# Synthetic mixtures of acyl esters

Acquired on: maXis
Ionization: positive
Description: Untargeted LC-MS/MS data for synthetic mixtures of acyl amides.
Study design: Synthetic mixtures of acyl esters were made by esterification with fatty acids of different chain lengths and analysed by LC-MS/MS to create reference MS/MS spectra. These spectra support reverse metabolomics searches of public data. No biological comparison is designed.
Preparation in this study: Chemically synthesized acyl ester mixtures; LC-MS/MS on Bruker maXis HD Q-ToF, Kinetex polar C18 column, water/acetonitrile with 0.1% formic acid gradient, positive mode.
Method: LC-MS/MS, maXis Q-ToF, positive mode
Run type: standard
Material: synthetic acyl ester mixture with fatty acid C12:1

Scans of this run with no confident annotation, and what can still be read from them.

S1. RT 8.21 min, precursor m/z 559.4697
559.4699 -> 1.000 precursor
557.4542 -> 0.010
362.3108 -> 0.029
361.3076 -> 0.127
348.2961 -> 0.008
347.2932 -> 0.017 C23H39O2+
221.1504 -> 0.020 C12H22NaO2+
Result: Best ion formula, uncertain: C34H64NaO4+. This scan alone may not settle the call. Confidence 0.76.
Possible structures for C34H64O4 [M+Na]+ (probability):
- FAHFA 34:1, CCCCCCC=CCCCCCCCC(=O)OC(CCCCCCCCC)CCCCCCCC(=O)O: 6%
- 12-hydroxy stearic acid-C16:1, CCCCCCC=CCCCCCCCC(=O)OC(CCCCCC)CCCCCCCCCCC(=O)O: 5%
- 13-(9Z-hexadecenoyloxy)-octadecanoate, CCCCCCC=CCCCCCCCC(=O)OC(CCCCC)CCCCCCCCCCCC(=O)O: 5%
- 5-(9Z-hexadecenoyloxy)-octadecanoate, CCCCCCC=CCCCCCCCC(=O)OC(CCCCCCCCCCCCC)CCCC(=O)O: 4%
- 16-[(Z)-octadec-9-enoyl]oxyhexadecanoic acid, CCCCCCCCC=CCCCCCCCC(=O)OCCCCCCCCCCCCCCCC(=O)O: 4%
- none of these: 76%

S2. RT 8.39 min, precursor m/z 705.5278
703.5978 -> 0.108
702.5701 -> 0.241
702.5217 -> 0.100
574.4850 -> 0.428
573.4847 -> 1.000
508.4049 -> 0.331
507.4034 -> 0.778 C31H55O5+
477.3452 -> 0.098
420.3150 -> 0.116
254.2502 -> 0.116
226.2148 -> 0.170
Result: Best ion formula, uncertain: C40H74NaO8+. This scan alone may not settle the call. Confidence 0.77.

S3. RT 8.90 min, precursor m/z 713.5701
713.5703 -> 1.000 precursor
518.4301 -> 0.025
517.4193 -> 0.104
516.4106 -> 0.065
515.4070 -> 0.187 C33H55O4+
504.4087 -> 0.020
503.4074 -> 0.101 C32H55O4+
501.3937 -> 0.052 C32H53O4+
462.3626 -> 0.037
461.3598 -> 0.152 C29H49O4+
392.2855 -> 0.061
391.2824 -> 0.317 C24H39O4+
377.2642 -> 0.043
345.2770 -> 0.022 C23H37O2+
Result: Best ion formula, uncertain: C45H77O6+.
